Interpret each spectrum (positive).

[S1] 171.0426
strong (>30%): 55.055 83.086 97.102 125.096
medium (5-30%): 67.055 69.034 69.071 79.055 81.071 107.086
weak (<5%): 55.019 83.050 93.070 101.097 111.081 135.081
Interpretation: Ion formula probably C9H8NaO2+. This ion alone may not settle the call. Some main peaks are unassigned, so the spectrum may be mixed. Retention 667 s.

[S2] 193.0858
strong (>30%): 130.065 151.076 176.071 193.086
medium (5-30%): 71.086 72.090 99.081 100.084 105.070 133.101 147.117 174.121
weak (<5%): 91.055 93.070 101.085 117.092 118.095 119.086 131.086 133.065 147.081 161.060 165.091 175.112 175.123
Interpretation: Likely formula C11H12O3 ([M+H]+, ion C11H13O3+). Retention 694 s.

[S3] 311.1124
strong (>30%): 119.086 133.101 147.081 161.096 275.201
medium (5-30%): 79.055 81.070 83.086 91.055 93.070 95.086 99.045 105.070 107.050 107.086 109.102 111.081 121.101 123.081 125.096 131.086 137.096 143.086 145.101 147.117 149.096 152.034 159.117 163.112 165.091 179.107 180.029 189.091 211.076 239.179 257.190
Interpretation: Ion formula probably C15H19O7+. Retention 681 s.
Peak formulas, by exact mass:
- 211.076 C14H11O2+
- 189.091 C12H13O2+
- 179.107 C11H15O2+
- 165.091 C10H13O2+
- 163.112 C11H15O+
- 161.096 C11H13O+
- 159.117 C12H15+
- 149.096 C10H13O+
- 147.117 C11H15+
- 147.081 C10H11O+
- 145.101 C11H13+
- 143.086 C11H11+
- 137.096 C9H13O+
- 133.101 C10H13+
- 131.086 C10H11+
- 125.096 C8H13O+
- 123.081 C8H11O+
- 121.101 C9H13+
- 119.086 C9H11+
- 111.081 C7H11O+
- 109.102 C8H13+
- 107.086 C8H11+
- 107.050 C7H7O+
- 105.070 C8H9+
- 99.045 C5H7O2+
- 95.086 C7H11+
- 93.070 C7H9+
- 91.055 C7H7+
- 83.086 C6H11+
- 81.070 C6H9+
- 79.055 C6H7+

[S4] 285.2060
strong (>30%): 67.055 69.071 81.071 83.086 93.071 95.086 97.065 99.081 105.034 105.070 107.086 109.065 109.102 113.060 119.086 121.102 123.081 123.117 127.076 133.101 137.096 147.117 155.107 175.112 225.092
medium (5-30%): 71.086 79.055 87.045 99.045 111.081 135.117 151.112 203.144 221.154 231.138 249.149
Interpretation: Likely formula C16H28O4 ([M+H]+, ion C16H29O4+). Retention 710 s.
Peak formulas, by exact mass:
- 221.154 C14H21O2+ (loss of C2H8O2)
- 203.144 C14H19O+ (loss of C2H10O3)
- 155.107 C9H15O2+
- 151.112 C10H15O+
- 147.117 C11H15+
- 137.096 C9H13O+
- 135.117 C10H15+
- 133.101 C10H13+
- 127.076 C7H11O2+
- 123.117 C9H15+
- 123.081 C8H11O+
- 121.102 C9H13+
- 119.086 C9H11+
- 113.060 C6H9O2+
- 111.081 C7H11O+
- 109.102 C8H13+
- 109.065 C7H9O+
- 107.086 C8H11+
- 105.070 C8H9+
- 105.034 C7H5O+
- 99.081 C6H11O+
- 99.045 C5H7O2+
- 97.065 C6H9O+
- 95.086 C7H11+
- 93.071 C7H9+
- 87.045 C4H7O2+
- 83.086 C6H11+
- 81.071 C6H9+
- 79.055 C6H7+
- 71.086 C5H11+
- 69.071 C5H9+
- 67.055 C5H7+

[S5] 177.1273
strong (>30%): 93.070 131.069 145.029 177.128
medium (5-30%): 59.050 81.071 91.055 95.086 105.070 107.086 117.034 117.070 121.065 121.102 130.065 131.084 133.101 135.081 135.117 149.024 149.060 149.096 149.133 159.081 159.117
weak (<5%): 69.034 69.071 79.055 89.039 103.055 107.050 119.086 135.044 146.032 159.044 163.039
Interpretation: The ion is C12H17O+. Some main peaks are unassigned, so the spectrum may be mixed. Retention 689 s.

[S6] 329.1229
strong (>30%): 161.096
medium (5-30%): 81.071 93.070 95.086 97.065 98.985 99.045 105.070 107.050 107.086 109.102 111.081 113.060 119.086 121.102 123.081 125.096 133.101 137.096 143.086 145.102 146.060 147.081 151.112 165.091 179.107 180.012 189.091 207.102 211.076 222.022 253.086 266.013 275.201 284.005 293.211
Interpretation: Ion formula probably C15H21O8+. Retention 682 s.
Peak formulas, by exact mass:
- 211.076 C14H11O2+
- 207.102 C12H15O3+
- 189.091 C12H13O2+
- 179.107 C11H15O2+
- 165.091 C10H13O2+
- 161.096 C11H13O+
- 151.112 C10H15O+
- 147.081 C10H11O+
- 145.102 C11H13+
- 143.086 C11H11+
- 137.096 C9H13O+
- 133.101 C10H13+
- 125.096 C8H13O+
- 123.081 C8H11O+
- 121.102 C9H13+
- 119.086 C9H11+
- 113.060 C6H9O2+
- 111.081 C7H11O+
- 109.102 C8H13+
- 107.086 C8H11+
- 107.050 C7H7O+
- 105.070 C8H9+
- 99.045 C5H7O2+
- 97.065 C6H9O+
- 95.086 C7H11+
- 93.070 C7H9+
- 81.071 C6H9+

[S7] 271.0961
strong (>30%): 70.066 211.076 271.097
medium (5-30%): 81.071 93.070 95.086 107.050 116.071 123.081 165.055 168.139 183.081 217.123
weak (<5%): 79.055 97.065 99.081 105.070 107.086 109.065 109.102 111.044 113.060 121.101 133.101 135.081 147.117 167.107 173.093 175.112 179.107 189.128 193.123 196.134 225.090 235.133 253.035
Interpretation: Mass differences fit C2H4O2 to 211.076. By mass alone: 116.071 C5H10NO2+, 95.086 C7H11+, 93.070 C7H9+, 81.071 C6H9+, 70.066 C4H8N+. Often a marker: 70.066 (proline immonium); isomers are possible. Ranked ion formulas (unconfirmed): C11H16ClN4O2+, score 0.11. Retention 659 s.

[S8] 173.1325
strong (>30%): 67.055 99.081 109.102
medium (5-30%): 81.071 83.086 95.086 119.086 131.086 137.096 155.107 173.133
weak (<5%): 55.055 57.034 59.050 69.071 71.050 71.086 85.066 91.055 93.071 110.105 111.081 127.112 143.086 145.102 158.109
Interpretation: The ion is C13H17+. Retention 717 s.
Peak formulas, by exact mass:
- 173.133 C13H17+ precursor
- 131.086 C10H11+ (loss of C3H6)
- 119.086 C9H11+ (loss of C4H6)
- 109.102 C8H13+ (loss of C5H4)
- 95.086 C7H11+ (loss of C6H6)
- 83.086 C6H11+ (loss of C7H6)
- 81.071 C6H9+ (loss of C7H8)
- 67.055 C5H7+

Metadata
Source: Mus musculus
Instrument: Q-Exactive
Study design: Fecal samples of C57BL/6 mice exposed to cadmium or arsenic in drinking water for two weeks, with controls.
This injection: time: 2 weeks exposure; method: nanoLC Q-Exactive positive DDA; medium: drinking water; strain: C57BL/6; material: feces
Project: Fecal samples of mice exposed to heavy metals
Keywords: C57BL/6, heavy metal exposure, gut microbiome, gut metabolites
